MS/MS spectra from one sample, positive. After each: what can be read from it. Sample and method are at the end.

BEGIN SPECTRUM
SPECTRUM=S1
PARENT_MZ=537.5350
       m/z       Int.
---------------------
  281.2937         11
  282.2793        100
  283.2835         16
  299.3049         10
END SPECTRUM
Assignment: Peaks explained: 282.2793 C18H36NO+, 281.2937 C18H37N2+. [M+H]+ of C34H68N2O2; a weak lead is N-[2-(hexadecanoylamino)ethyl]hexadecanamide, CCCCCCCCCCCCCCCC(=O)NCCNC(=O)CCCCCCCCCCCCCCC or something close to it. (p = 0.68). Observed at 11.4 min.
Ranked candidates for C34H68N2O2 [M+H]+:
  N-[2-(hexadecanoylamino)ethyl]hexadecanamide, CCCCCCCCCCCCCCCC(=O)NCCNC(=O)CCCCCCCCCCCCCCC 0.68
  other 0.32

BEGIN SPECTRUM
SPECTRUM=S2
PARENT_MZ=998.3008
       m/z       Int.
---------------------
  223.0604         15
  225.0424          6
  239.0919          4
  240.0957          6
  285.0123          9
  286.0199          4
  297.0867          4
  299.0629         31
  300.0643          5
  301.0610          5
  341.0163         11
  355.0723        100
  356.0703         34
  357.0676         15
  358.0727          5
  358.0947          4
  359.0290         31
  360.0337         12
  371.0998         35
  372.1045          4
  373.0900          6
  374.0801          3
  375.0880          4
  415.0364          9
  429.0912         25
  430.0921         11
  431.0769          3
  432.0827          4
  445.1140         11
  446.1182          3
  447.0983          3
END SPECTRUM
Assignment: Reads as siloxane background ion. (p = 0.95). Observed at 11.5 min.

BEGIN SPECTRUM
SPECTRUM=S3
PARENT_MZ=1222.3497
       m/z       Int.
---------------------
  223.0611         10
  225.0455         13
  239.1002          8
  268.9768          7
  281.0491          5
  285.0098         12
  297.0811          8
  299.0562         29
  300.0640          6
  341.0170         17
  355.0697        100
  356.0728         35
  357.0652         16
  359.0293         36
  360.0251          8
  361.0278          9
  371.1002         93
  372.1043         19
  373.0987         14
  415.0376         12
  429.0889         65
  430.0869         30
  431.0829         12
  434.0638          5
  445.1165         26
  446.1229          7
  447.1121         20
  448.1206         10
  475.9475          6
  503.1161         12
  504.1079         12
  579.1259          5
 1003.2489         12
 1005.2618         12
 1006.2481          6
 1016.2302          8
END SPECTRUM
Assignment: Reads as siloxane background ion. (p = 0.95). Observed at 11.6 min.

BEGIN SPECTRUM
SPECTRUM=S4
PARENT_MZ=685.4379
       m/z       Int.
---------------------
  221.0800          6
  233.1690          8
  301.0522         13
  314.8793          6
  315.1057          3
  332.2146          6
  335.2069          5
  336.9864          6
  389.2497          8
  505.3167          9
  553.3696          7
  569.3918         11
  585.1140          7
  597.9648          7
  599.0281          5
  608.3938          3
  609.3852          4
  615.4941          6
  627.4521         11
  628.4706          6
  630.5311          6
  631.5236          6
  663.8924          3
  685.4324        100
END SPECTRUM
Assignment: Best ion formula, uncertain: C42H63NaO4P+. This ion alone may not settle the call. Observed at 11.6 min.

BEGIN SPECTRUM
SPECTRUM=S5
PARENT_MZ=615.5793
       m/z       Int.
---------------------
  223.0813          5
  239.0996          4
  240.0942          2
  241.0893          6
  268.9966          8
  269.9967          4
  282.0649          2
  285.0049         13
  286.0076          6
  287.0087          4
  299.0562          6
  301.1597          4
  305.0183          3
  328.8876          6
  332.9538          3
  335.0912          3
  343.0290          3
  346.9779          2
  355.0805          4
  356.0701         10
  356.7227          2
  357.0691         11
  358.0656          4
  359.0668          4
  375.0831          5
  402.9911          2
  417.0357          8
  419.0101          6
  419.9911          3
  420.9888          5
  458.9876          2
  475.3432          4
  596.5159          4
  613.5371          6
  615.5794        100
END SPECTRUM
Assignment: Best ion formula, uncertain: C38H76N2NaO2+. This ion alone may not settle the call. Observed at 11.6 min.

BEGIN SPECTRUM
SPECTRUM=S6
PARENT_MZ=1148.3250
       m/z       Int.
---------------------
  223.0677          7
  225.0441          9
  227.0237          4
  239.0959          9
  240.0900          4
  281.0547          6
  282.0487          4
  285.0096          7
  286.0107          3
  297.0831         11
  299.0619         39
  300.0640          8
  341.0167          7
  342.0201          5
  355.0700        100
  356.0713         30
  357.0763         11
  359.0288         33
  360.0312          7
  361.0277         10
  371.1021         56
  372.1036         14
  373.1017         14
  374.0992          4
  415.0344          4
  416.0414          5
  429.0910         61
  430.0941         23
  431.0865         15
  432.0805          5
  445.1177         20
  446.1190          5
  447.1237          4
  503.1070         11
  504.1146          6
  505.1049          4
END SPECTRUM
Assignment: Reads as siloxane background ion. (p = 0.95). Observed at 11.7 min.

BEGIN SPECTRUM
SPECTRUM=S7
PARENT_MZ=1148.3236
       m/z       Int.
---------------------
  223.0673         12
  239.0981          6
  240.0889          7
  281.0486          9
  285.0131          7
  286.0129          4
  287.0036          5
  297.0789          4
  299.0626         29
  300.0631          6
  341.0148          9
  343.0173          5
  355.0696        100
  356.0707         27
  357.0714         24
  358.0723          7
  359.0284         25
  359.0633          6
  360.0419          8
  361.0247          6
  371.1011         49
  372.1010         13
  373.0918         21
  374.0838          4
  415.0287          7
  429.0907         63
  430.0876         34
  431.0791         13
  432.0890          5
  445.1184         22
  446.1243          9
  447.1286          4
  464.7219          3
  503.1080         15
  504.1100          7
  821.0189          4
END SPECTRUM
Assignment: Reads as siloxane background ion. (p = 0.95). Observed at 11.7 min.

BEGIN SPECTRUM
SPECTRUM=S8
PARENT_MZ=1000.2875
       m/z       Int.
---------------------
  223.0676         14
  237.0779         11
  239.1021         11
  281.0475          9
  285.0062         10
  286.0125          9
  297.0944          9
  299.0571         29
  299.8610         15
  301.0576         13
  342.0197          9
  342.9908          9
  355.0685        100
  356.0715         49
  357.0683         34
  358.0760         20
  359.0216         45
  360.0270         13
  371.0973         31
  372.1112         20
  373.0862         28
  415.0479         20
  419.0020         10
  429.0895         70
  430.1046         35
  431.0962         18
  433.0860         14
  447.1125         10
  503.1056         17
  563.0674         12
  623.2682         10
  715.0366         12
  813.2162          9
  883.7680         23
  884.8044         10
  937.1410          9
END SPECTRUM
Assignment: Reads as siloxane background ion. A better scan would help confirm this. (p = 0.93). Observed at 11.8 min.

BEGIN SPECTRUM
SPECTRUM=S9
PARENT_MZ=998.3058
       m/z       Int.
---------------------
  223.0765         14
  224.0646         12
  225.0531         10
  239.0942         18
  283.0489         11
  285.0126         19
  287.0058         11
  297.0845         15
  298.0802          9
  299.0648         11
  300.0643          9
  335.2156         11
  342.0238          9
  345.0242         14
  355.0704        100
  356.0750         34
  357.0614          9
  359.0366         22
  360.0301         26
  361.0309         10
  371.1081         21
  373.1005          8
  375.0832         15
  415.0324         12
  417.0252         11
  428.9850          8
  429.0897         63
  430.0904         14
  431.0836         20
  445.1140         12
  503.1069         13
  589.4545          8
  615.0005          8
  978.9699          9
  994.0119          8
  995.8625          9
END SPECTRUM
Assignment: Reads as siloxane background ion. A better scan would help confirm this. (p = 0.93). Observed at 11.9 min.

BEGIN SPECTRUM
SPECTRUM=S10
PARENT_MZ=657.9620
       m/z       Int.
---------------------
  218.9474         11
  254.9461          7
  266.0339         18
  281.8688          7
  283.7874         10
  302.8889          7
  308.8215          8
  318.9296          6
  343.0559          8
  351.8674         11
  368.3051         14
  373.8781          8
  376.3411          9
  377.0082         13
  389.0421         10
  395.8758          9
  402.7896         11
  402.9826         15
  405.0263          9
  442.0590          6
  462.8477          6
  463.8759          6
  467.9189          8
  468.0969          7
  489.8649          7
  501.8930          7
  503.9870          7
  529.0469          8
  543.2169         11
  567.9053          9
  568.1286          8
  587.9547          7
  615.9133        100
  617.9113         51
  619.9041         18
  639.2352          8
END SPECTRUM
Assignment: Reads as inorganic or metal-containing ion. (p = 0.65). Observed at 12.5 min.

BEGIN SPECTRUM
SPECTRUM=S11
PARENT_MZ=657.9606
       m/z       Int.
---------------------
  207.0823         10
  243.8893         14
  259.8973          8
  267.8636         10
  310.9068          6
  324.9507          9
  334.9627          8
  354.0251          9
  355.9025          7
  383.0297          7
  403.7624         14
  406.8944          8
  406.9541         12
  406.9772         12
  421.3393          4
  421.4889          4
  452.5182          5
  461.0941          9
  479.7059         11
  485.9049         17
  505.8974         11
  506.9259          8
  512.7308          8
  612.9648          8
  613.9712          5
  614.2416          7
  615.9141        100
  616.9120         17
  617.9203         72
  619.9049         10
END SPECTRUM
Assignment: Reads as inorganic or metal-containing ion. (p = 0.65). Observed at 13.0 min.

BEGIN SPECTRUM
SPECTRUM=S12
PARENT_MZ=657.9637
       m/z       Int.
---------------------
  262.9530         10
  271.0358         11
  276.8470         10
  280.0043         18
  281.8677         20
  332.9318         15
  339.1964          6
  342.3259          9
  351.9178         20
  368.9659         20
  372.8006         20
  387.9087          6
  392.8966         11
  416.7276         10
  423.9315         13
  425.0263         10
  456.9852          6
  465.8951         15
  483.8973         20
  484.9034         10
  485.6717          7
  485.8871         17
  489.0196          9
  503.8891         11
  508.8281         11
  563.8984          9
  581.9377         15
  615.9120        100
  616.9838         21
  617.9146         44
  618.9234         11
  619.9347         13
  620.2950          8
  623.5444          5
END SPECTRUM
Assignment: Reads as inorganic or metal-containing ion. (p = 0.65). Observed at 13.1 min.

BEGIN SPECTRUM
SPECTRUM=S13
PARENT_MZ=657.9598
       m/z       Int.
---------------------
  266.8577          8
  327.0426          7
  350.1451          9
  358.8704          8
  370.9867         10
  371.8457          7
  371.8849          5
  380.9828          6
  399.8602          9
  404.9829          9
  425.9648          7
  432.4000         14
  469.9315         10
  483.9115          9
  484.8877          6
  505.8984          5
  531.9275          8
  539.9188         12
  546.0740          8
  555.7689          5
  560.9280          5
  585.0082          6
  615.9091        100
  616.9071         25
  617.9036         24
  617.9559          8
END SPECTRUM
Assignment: Reads as inorganic or metal-containing ion. (p = 0.65). Observed at 13.1 min.

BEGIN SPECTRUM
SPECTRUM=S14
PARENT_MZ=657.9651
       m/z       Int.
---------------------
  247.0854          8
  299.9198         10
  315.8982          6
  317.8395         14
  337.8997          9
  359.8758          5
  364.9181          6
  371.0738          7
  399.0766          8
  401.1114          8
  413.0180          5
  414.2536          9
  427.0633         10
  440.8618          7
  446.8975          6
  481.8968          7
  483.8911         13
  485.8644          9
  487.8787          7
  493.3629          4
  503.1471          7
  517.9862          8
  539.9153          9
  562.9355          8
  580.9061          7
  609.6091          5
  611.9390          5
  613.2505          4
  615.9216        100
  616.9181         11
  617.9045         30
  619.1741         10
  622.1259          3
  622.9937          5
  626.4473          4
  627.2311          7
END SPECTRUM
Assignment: Reads as inorganic or metal-containing ion. (p = 0.65). Observed at 13.2 min.

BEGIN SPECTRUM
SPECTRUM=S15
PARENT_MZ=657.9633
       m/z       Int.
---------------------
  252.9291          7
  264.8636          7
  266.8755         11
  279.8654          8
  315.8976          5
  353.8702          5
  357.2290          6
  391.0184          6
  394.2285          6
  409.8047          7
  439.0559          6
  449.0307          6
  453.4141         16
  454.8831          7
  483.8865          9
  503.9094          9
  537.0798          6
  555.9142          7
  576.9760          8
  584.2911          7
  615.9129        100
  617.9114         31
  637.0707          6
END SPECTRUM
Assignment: Reads as inorganic or metal-containing ion. (p = 0.65). Observed at 13.3 min.

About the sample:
MS platform: maXis
This injection: run type: blank; method: C18 reversed phase, ESI, maXis Q-TOF
Title: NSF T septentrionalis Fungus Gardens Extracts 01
